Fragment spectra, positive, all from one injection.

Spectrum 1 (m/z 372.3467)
60.0440   14 = C2H6NO+; 62.0062   1; 74.0684   1;
88.0752   9 = C4H10NO+; 121.1007   3 = C9H13+; 188.9187   2;
298.3137   2; 310.3117   12; 328.3207   30 = C20H42NO2+ loss of C2H4O;
328.9931   2; 329.1115   1; 341.4058   1;
354.3313   2; 372.3473   100 = C22H46NO3+ precursor
Call: Ion formula C22H46NO3+; adduct and structure open. This scan alone may not settle the call. Retention time: 650 s.

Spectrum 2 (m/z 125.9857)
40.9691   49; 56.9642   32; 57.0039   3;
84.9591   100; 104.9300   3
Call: Reads as inorganic or metal-containing ion. Retention time: 653 s.

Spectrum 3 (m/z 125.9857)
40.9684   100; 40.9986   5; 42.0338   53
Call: Reads as inorganic or metal-containing ion. This scan alone may not settle the call. Retention time: 653 s.

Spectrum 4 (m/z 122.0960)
41.0366   11; 51.0221   31 = C4H3+ loss of C4H9N; 51.0601   3;
52.0308   21; 53.0384   21 = C4H5+ loss of C4H7N; 66.0370   5;
67.0406   9; 70.9796   7; 77.0390   40 = C6H5+ loss of C2H7N;
78.0403   22; 79.0548   100 = C6H7+ loss of C2H5N; 79.1026   3;
81.0682   13; 81.0896   2; 91.0411   9;
106.0651   27 = C7H8N+ loss of CH4; 108.0222   7; 120.0815   11
Call: C8H12N+; most likely C8H11N as [M+H]+. No structure assigned. Class: Pyridines and derivatives. This scan alone may not settle the call. Retention time: 657 s.
Candidates for C8H11N [M+H]+, with the chance of each: 2,4,6-Trimethylpyridine, Cc1cc(C)nc(C)c1, p=0.43; 2,3,6-trimethylpyridine, Cc1ccc(C)c(C)n1, p=0.06; none of these, p=0.51

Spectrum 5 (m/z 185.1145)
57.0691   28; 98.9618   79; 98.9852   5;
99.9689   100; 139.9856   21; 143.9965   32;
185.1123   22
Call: Reads as inorganic or metal-containing ion. Retention time: 651 s.

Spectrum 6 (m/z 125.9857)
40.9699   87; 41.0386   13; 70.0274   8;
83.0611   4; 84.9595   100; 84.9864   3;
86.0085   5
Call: Reads as inorganic or metal-containing ion. Retention time: 647 s.

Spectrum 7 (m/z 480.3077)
44.0130   4; 44.0494   100 = C2H6N+; 55.0538   9 = C4H7+;
57.0697   11 = C4H9+; 62.0587   5; 69.0687   12 = C5H9+;
79.0529   3; 83.0848   15 = C6H11+; 89.0698   8;
95.0859   22 = C7H11+; 109.1005   4; 121.0982   3;
135.1161   6 = C10H15+; 178.8895   4; 191.1049   4;
247.2415   4 = C18H31+; 258.1111   3; 308.2961   11
Call: Tentatively the lipid LPE 18:1 (C23H46NO7P, [M+H]+). Retention time: 657 s.

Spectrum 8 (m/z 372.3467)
43.0537   21 = C3H7+; 56.0486   22 = C3H6N+; 56.0567   12;
58.0629   16; 60.0442   100 = C2H6NO+; 68.0575   3;
70.0643   6 = C4H8N+; 79.0535   28 = C6H7+; 88.0754   58 = C4H10NO+;
93.0699   6 = C7H9+; 98.0590   14 = C5H8NO+; 107.0865   5;
134.0542   20; 298.3103   6 = C19H40NO+ loss of C3H6O2
Call: Probably Cer 22:0;O2, C22H45NO3, as [M+H]+. Retention time: 654 s.

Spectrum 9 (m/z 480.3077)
41.0386   19 = C3H5+; 43.0538   13 = C3H7+; 44.0490   27 = C2H6N+;
55.0536   44 = C4H7+; 57.0707   37; 67.0542   61 = C5H7+;
69.0690   86 = C5H9+; 71.0843   53; 79.0536   47 = C6H7+;
83.0850   100 = C6H11+; 84.0778   12; 93.0693   33 = C7H9+;
95.0849   13 = C7H11+; 97.0635   23; 109.1003   21 = C8H13+;
247.2411   14 = C18H31+; 321.2067   20; 339.2888   17 = C21H39O3+
Call: Probably LPE 18:1, C23H46NO7P, as [M+H]+. Retention time: 647 s.

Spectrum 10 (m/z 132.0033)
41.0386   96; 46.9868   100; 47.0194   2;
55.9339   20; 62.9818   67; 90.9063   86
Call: Reads as inorganic or metal-containing ion. Retention time: 654 s.

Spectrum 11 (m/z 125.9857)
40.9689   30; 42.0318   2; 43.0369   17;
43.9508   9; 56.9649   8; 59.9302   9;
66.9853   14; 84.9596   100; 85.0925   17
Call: Reads as inorganic or metal-containing ion. Retention time: 648 s.

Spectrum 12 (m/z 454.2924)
41.0367   22; 43.0534   4; 44.0490   100 = C2H6N+;
55.0542   13 = C4H7+; 57.0694   64 = C4H9+; 81.0705   53 = C6H9+;
81.1036   3; 84.9581   3; 124.0163   32 = C2H7NO3P+;
256.8752   12; 282.2814   21; 401.4403   2
Call: [M+H]+ of C21H44NO7P; probably GPNAE 16:0, CCCCCCCCCCCCCCCC(=O)NCCOP(=O)(O)OCC(O)CO or a near isomer. Retention time: 643 s.
Candidates for C21H44NO7P [M+H]+, with the chance of each: GPNAE 16:0, CCCCCCCCCCCCCCCC(=O)NCCOP(=O)(O)OCC(O)CO, p=0.71; none of these, p=0.29

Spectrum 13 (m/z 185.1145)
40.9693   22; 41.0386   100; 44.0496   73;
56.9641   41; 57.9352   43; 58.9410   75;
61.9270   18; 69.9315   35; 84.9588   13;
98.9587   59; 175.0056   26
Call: Reads as inorganic or metal-containing ion. This scan alone may not settle the call. Retention time: 651 s.

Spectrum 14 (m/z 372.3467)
60.0440   28 = C2H6NO+; 60.0865   1; 88.0755   16 = C4H10NO+;
109.1018   8 = C8H13+; 283.2954   4; 298.3080   2;
310.3091   16 = C20H40NO+ loss of C2H6O2; 327.1585   1; 328.2850   5 = C19H38NO3+ loss of C3H8;
328.3217   19; 328.3550   2 = C21H46NO+ loss of CO2; 328.9866   4;
329.0994   1; 331.2219   2; 333.8672   4;
336.3222   5; 354.3353   8 = C22H44NO2+ loss of H2O; 372.3465   100 = C22H46NO3+ precursor
Call: Ion formula C22H46NO3+; adduct and structure open. This scan alone may not settle the call. Retention time: 653 s.

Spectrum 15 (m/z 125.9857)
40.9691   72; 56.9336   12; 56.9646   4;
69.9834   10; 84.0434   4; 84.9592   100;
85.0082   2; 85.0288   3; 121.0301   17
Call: Reads as inorganic or metal-containing ion. Retention time: 652 s.

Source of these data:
Sample origin: Aspergillus section Flavi
Mass spectrometer: Agilent Quadrupole Time-of-Flight LC/MS
Run details: medium: Czapek yeast agar (CYA); material: agar culture plugs; time: 7 days; extract: isopropanol:ethyl acetate (1:3) with 1% formic acid
Project: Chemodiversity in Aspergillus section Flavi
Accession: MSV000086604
